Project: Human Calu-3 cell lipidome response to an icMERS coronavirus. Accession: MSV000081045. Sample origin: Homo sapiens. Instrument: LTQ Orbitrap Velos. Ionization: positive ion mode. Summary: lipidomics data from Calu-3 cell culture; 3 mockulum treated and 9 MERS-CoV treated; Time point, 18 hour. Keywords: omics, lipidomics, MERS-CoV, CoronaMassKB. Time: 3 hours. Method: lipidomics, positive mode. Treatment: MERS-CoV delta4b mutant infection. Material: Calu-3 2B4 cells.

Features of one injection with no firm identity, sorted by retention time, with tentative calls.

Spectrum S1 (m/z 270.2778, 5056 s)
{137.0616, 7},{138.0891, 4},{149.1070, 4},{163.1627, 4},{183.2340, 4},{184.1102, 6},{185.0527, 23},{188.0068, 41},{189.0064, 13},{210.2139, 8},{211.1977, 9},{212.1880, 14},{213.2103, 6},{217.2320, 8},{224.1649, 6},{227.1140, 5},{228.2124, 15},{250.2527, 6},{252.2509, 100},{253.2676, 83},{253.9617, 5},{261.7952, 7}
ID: Ion formula probably C17H36NO+. Much of the strong signal is not assigned to this ion.

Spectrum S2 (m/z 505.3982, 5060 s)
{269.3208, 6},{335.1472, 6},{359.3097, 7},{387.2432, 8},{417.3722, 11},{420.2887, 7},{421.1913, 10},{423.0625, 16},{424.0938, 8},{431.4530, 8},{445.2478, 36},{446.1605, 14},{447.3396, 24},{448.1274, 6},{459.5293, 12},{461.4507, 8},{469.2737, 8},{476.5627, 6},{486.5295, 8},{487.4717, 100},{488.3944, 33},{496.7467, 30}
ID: Ion formula probably C30H53N2O4+. This scan alone may not settle the call.

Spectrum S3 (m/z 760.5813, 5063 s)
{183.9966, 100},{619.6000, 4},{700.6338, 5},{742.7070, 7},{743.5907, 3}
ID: Ion formula probably C42H83NO8P+. This scan alone may not settle the call. Much of the strong signal is not assigned to this ion.
